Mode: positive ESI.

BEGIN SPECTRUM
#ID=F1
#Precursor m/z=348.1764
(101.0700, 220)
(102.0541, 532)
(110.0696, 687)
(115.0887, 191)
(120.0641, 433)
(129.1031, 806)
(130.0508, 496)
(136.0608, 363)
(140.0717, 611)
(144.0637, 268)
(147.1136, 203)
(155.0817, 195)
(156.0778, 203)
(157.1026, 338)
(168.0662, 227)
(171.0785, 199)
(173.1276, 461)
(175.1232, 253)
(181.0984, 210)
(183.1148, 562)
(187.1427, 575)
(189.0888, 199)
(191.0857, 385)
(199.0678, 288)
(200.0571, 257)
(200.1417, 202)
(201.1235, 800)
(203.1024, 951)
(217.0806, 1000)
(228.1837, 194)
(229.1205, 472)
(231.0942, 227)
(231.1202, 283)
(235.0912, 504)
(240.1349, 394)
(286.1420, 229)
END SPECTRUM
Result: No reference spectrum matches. No confident formula. By mass alone: 173.1276 C8H17N2O2+, 102.0541 C4H8NO2+, 101.0700 C4H9N2O+. Elutes at 2.0 min.

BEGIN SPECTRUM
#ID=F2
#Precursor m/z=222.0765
(103.0541, 282) [C8H7+ (loss of C3H5NO4)]
(104.0579, 87)
(105.0673, 233)
(106.0752, 73)
(107.0459, 71)
(115.0601, 53)
(117.0577, 205) [C8H7N+•]
(118.0637, 63)
(129.0700, 181) [C10H9+ (loss of CH3NO4)]
(130.0652, 421) [C9H8N+ (loss of C2H4O4)]
(131.0512, 63)
(131.0708, 234)
(132.0766, 165)
(135.0528, 71)
(141.0689, 44)
(144.0818, 40)
(146.0586, 102) [C9H8NO+ (loss of C2H4O3)]
(146.0963, 72)
(147.0939, 53)
(148.0743, 41) [C9H10NO+ (loss of C2H2O3)]
(149.0621, 84)
(153.1106, 43)
(156.0795, 118)
(158.0601, 195) [C10H8NO+ (loss of CH2O2 + H2O)]
(163.0575, 61)
(174.0878, 89)
(175.0932, 57)
(176.0698, 1000) [C10H10NO2+ (loss of CH2O2)]
(177.0681, 129)
(178.0129, 42)
(178.0709, 53)
(189.1141, 51)
(194.0796, 127) [C10H12NO3+ (loss of CO)]
(195.0837, 45)
(204.0620, 206)
(222.0761, 914) [precursor]
END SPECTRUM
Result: C11H12NO4+; most likely C11H11NO4 as [M+H]+. No structure assigned. This scan alone may not settle the call. Elutes at 6.7 min.

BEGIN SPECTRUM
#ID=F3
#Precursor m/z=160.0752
(115.0528, 80) [C9H7+ (loss of CH3NO)]
(117.0562, 382) [C8H7N+•]
(118.0638, 366) [C8H8N+ (loss of C2H2O)]
(119.0675, 62)
(130.0638, 1000) [C9H8N+ (loss of CH2O)]
(131.0692, 185)
(132.0791, 152)
END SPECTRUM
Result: Likely Indole-3-acetaldehyde, O=CCc1c[nH]c2ccccc12 or a close isomer (C10H9NO, [M+H]+). Likely class: Indoles and derivatives. Elutes at 5.9 min.
Ranked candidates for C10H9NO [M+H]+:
- Indole-3-acetaldehyde, O=CCc1c[nH]c2ccccc12 (0.37)
- not listed (0.63)

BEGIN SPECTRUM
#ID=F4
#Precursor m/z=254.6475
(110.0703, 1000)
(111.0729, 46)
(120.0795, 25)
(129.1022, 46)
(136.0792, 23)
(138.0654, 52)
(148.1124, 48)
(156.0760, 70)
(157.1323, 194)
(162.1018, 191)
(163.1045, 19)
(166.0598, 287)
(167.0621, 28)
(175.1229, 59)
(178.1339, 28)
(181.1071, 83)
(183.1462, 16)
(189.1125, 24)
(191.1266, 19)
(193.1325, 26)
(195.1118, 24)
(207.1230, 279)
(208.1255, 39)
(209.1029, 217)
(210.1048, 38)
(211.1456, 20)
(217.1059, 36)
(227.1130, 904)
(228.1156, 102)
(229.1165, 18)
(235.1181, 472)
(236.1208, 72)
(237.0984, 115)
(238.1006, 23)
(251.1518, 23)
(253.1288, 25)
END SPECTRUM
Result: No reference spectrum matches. No confident formula. Elutes at 3.6 min.

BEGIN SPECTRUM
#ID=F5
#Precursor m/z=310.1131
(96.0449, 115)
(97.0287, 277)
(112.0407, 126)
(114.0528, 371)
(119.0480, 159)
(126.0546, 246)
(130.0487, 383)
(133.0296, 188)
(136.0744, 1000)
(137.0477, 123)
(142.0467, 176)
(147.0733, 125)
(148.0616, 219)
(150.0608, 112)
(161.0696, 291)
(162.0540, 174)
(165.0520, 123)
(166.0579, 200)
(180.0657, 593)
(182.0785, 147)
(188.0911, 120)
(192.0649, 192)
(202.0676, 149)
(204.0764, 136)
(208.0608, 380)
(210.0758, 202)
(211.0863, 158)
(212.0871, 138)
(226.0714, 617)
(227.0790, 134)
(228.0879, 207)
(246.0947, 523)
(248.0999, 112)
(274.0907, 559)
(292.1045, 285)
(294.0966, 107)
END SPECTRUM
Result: C11H20NO9+; most likely C11H19NO9 as [M+H]+. No structure assigned. Elutes at 1.4 min.

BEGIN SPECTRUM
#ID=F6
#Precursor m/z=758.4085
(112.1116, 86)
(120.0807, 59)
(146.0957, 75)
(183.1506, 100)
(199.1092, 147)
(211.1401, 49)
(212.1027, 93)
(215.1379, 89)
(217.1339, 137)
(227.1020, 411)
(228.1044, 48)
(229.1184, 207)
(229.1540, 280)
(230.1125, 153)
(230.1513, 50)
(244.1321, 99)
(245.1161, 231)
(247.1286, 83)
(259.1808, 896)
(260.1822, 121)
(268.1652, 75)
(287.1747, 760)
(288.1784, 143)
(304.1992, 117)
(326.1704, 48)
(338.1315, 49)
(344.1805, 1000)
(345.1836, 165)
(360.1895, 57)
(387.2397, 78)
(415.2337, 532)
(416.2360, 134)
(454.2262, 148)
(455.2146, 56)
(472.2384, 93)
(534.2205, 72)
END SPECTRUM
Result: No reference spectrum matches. No confident formula. By mass alone: 146.0957 C10H12N+, 120.0807 C8H10N+, 112.1116 C7H14N+. Elutes at 6.0 min.

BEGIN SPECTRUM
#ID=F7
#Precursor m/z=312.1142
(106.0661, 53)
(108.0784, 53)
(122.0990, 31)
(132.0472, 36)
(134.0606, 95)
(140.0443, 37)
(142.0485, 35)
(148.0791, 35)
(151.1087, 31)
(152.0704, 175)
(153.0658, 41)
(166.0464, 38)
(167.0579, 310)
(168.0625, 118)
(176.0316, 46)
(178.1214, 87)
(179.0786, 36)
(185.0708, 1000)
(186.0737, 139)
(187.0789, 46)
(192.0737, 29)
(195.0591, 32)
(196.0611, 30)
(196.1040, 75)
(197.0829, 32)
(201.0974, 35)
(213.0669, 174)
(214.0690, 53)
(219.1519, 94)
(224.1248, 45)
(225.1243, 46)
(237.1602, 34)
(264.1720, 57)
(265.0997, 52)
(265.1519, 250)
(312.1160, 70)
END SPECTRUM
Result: Best ion formula, uncertain: C20H14N3O+. This scan alone may not settle the call. Much of the strong signal is not assigned to this ion. Elutes at 8.2 min.

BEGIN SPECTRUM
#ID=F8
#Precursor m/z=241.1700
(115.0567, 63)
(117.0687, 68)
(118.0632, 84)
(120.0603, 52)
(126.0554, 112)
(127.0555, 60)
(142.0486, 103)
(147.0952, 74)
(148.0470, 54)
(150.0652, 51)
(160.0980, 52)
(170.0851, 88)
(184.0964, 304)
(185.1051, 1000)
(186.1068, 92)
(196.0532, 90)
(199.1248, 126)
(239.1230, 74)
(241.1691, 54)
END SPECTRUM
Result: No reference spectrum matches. No confident formula. By mass alone: 117.0687 C9H9+. Elutes at 9.4 min.

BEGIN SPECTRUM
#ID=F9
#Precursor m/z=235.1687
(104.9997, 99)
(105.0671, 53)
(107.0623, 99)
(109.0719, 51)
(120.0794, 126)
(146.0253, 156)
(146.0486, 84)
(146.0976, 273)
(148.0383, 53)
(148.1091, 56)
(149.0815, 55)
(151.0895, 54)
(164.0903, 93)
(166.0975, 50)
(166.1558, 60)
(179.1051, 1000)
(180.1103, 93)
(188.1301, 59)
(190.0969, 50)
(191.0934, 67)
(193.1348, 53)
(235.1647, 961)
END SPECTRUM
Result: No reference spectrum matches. No confident formula. Neutral losses: C4H8 to 179.1051. Elutes at 8.4 min.

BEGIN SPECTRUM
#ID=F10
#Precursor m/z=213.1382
(110.0679, 27)
(119.0648, 39)
(121.0751, 135) [C7H9N2+ (loss of C7H8)]
(122.0829, 1000) [C7H10N2+•]
(123.0857, 115)
(130.0611, 42)
(135.0902, 75) [C8H11N2+ (loss of C6H6)]
(141.1115, 33)
(146.1031, 26)
(154.0834, 28)
(155.0605, 34)
(167.0580, 41)
(169.0765, 329)
(170.0804, 27)
(179.0689, 38)
(183.0558, 26)
(183.0923, 26)
(185.0695, 44)
(187.1242, 61)
(193.0742, 50)
(194.0814, 29)
(197.1070, 28)
(198.1106, 82)
(211.0853, 72)
(213.1379, 586) [precursor]
END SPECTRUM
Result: C14H17N2+; most likely C14H16N2 as [M+H]+. No structure assigned. This spectrum alone may not be enough to confirm it. Elutes at 7.6 min.

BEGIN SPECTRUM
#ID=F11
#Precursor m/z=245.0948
(110.0720, 11)
(112.0850, 12)
(116.0696, 12)
(120.0774, 11)
(125.0698, 150) [C6H9N2O+ (loss of C4H8O2S)]
(153.0655, 13)
(153.1019, 56) [C8H13N2O+ (loss of C2H4O2S)]
(181.0960, 1000) [C9H13N2O2+ (loss of CH4OS)]
(182.0989, 123)
END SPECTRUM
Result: Tentatively Cyclo(L-Pro-OMet), C[S+]([O-])CCC1NC(=O)C2CCCN2C1=O or a related isomer (C10H16N2O3S, [M+H]+). Likely class: Carboxylic acids and derivatives. Elutes at 3.1 min.
Ranked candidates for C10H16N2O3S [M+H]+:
- Cyclo(L-Pro-OMet), C[S+]([O-])CCC1NC(=O)C2CCCN2C1=O (0.63)
- not listed (0.37)

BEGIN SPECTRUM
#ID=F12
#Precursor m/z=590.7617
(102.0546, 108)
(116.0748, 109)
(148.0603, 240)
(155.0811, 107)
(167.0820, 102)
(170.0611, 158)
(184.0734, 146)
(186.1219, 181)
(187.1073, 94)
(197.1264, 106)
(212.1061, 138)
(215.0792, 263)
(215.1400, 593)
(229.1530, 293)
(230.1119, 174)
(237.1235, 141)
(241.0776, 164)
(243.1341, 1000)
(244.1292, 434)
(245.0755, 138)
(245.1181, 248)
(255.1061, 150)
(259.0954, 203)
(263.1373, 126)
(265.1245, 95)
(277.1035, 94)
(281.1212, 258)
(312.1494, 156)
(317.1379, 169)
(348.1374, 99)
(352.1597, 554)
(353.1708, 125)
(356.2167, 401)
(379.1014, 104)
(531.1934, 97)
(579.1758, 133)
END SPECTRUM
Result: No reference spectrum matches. No confident formula. By mass alone: 155.0811 C7H11N2O2+, 102.0546 C4H8NO2+. Elutes at 6.7 min.

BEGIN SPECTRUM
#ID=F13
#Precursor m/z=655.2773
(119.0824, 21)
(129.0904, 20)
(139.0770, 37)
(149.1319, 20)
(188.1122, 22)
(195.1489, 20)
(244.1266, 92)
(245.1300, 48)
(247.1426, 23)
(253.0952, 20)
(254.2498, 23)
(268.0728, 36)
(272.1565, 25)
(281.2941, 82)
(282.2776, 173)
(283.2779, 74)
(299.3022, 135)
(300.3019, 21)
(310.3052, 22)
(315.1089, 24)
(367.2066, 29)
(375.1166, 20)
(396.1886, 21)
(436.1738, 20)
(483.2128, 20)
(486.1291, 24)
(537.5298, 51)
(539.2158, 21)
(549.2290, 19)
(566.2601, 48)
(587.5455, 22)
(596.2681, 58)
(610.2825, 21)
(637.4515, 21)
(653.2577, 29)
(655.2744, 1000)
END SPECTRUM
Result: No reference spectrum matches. No confident formula. By mass alone: 149.1319 C11H17+, 129.0904 C7H13O2+. Elutes at 10.5 min.

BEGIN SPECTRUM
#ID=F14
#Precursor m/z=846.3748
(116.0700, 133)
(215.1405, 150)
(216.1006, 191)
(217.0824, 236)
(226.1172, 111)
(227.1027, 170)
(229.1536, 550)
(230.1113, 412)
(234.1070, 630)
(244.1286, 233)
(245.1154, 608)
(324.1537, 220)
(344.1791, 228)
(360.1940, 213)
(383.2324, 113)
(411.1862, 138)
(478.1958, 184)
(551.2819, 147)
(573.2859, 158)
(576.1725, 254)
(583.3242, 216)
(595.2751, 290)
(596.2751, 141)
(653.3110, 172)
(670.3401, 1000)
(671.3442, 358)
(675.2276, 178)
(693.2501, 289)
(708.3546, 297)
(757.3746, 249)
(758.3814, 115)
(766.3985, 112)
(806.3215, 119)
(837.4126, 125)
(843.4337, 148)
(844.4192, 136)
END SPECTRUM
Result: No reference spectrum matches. No confident formula. Neutral losses: C6H8O6 to 670.3401. By mass alone: 116.0700 C5H10NO2+. Elutes at 6.0 min.

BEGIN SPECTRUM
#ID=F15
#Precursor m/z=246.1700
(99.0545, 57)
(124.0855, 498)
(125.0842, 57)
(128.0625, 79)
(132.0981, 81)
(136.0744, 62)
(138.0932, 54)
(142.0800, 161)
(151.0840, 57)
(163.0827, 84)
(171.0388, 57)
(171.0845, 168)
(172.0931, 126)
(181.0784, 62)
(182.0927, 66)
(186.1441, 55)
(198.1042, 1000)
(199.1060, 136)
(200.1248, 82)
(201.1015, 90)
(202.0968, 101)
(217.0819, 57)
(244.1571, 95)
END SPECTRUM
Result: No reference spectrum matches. No confident formula. Elutes at 7.0 min.

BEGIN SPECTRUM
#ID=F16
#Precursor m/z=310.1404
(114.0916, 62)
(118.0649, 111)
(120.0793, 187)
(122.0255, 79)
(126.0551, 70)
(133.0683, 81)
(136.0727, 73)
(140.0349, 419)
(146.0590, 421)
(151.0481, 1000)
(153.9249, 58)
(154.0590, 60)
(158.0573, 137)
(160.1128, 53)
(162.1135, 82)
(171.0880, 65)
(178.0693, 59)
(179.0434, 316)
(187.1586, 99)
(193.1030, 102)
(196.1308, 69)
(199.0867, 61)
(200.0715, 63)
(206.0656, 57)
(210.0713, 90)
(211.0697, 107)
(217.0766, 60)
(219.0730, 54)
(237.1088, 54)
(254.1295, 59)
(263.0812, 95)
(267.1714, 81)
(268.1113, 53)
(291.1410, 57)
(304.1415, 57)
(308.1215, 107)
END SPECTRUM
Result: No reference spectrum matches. No confident formula. By mass alone: 118.0649 C8H8N+. Elutes at 6.7 min.

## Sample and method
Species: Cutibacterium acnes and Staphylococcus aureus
Acquired on: maXis
Study design: Cutibacterium acnes and Staphylococcus aureus skin bacteria were grown alone and together in BHI medium under anaerobic conditions for several days. Culture supernatants were profiled by LC-MS/MS to find metabolites changed by coculture, alongside medium and analysis blanks.
Material: culture supernatant
Medium: BHI broth, anaerobic
Extract: methanol-water (4:1)
Treatment: coculture
Time: day 9
Strain: KPA171202 and JE2
Study: C.acnes and S.aureus BHI coculture
Keywords: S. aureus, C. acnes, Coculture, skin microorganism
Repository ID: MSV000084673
